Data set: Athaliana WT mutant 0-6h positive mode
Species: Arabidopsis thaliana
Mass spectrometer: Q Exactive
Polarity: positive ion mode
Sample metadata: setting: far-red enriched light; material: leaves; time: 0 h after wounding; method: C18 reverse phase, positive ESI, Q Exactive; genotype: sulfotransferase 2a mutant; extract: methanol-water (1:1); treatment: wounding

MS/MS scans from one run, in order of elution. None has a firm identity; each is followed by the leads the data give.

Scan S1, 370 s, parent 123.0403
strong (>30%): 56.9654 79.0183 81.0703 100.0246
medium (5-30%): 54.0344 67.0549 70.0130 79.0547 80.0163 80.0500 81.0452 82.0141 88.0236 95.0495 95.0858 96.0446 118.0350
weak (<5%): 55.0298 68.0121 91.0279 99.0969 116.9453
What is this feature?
Low-mass fragments fit 54.0344 C3H4N+.

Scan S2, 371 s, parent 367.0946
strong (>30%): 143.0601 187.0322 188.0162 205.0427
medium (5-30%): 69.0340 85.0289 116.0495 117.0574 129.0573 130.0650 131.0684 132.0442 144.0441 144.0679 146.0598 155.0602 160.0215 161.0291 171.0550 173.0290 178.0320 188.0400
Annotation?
Tentatively OCC1OC(SC(=NO)c2cnc3ccccc3c2)C(O)C(O)C1O or a related isomer (C16H18N2O6S, [M+H]+).
Peak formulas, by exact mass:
  69.0340 C4H5O+
  85.0289 C4H5O2+
  116.0495 C8H6N+
  117.0574 C8H7N+•
  129.0573 C9H7N+•
  130.0650 C9H8N+
  132.0442 C8H6NO+
  143.0601 C9H7N2+
  144.0441 C9H6NO+
  146.0598 C9H8NO+
  155.0602 C10H7N2+
  160.0215 C9H6NS+
  161.0291 C9H7NS+•
  171.0550 C10H7N2O+
  173.0290 C10H7NS+•
  178.0320 C9H8NOS+
  187.0322 C10H7N2S+
  188.0162 C10H6NOS+
  188.0400 C10H8N2S+•
  205.0427 C10H9N2OS+
Ranked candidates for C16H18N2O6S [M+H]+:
  OCC1OC(SC(=NO)c2cnc3ccccc3c2)C(O)C(O)C1O: 0.30
  something else: 0.70

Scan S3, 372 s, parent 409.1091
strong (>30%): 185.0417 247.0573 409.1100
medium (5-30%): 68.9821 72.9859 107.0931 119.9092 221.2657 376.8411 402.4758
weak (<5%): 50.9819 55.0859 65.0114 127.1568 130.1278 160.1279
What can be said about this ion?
Best ion formula, uncertain: C17H22NaO10+.
Peak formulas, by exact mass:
  185.0417 C6H10NaO5+
  247.0573 C11H12NaO5+
  409.1100 C17H22NaO10+ precursor

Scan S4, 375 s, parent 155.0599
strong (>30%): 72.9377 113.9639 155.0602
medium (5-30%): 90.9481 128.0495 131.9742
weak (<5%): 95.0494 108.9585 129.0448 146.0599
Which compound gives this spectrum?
Best ion formula, uncertain: C10H7N2+. This spectrum alone may not be enough to confirm it. Some main peaks are unassigned, so the spectrum may be mixed.

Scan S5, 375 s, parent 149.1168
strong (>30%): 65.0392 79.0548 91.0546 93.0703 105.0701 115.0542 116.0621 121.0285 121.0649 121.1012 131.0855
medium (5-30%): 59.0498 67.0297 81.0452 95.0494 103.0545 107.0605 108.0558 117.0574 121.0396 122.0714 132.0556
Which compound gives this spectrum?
Best ion formula, uncertain: C7H17O3+.

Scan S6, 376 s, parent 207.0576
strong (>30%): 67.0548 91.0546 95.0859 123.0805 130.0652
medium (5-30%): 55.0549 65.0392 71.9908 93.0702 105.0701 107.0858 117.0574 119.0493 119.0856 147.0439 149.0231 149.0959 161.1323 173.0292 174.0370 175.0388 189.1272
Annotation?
Ion C10H11N2OS+, likely [M+H]+ of C10H10N2OS; structure open. This scan alone may not settle the call.
Peak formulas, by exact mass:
  55.0549 C4H7+
  65.0392 C5H5+
  67.0548 C5H7+
  71.9908 C2H2NS+
  91.0546 C7H7+
  93.0702 C7H9+
  105.0701 C8H9+
  107.0858 C8H11+
  117.0574 C8H7N+•
  119.0493 C8H7O+
  119.0856 C9H11+
  130.0652 C9H8N+
  173.0292 C10H7NS+•
Ranked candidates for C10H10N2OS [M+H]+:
  N-hydroxy-2-(1H-indol-3-yl)ethanethioamide, ON=C(S)Cc1c[nH]c2ccccc12: 0.36
  something else: 0.64

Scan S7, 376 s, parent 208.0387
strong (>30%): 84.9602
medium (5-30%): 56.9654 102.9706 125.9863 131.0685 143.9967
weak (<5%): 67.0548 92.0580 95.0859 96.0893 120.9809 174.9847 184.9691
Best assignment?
Likely inorganic or metal-containing ion.

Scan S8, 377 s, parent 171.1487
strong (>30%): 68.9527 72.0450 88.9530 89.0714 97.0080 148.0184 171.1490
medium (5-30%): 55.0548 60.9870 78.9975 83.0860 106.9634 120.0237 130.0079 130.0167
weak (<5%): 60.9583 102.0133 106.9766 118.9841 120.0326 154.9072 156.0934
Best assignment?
Tentatively 3-Cyclohexyl-1,1-dimethylurea, CN(C)C(=O)NC1CCCCC1 (C9H18N2O, [M+H]+).

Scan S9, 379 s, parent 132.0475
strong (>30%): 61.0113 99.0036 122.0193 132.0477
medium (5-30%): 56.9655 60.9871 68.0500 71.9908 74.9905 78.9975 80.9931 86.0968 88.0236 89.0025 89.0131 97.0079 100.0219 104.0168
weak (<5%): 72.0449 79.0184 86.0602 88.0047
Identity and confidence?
Best ion formula, uncertain: C5H10NOS+.

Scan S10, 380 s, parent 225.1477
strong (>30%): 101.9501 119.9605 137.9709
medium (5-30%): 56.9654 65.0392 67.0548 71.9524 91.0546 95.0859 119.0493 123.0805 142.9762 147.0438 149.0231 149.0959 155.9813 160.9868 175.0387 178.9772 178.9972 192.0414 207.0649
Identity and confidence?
Ion formula C13H21O3+; adduct and structure open. Another ion of the same compound would help confirm this. Some main peaks are unassigned, so the spectrum may be mixed.

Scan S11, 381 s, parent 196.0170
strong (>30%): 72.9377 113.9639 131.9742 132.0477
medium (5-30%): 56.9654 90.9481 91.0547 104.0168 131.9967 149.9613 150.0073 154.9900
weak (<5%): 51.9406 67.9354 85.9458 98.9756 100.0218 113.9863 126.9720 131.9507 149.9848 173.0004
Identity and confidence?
Likely inorganic or metal-containing ion.

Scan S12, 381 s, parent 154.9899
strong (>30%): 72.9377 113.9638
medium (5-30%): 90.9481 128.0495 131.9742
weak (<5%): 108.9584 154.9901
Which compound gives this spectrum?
Likely inorganic or metal-containing ion.

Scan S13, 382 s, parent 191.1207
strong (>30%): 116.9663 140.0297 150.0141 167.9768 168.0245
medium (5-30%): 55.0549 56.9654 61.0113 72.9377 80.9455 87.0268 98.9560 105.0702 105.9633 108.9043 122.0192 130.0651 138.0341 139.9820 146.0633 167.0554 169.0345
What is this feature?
Losses from the precursor: C2H7N to 146.0633. Low-mass fragments fit 55.0549 C4H7+.

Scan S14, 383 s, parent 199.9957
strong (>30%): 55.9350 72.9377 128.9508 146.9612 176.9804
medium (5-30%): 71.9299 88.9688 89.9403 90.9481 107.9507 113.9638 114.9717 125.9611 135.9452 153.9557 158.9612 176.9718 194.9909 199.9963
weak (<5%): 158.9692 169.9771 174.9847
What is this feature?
Likely inorganic or metal-containing ion.

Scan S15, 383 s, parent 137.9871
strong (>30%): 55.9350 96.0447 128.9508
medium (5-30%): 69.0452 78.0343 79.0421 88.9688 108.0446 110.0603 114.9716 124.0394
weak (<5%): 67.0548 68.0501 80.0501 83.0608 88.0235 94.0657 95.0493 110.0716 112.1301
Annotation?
Likely inorganic or metal-containing ion.
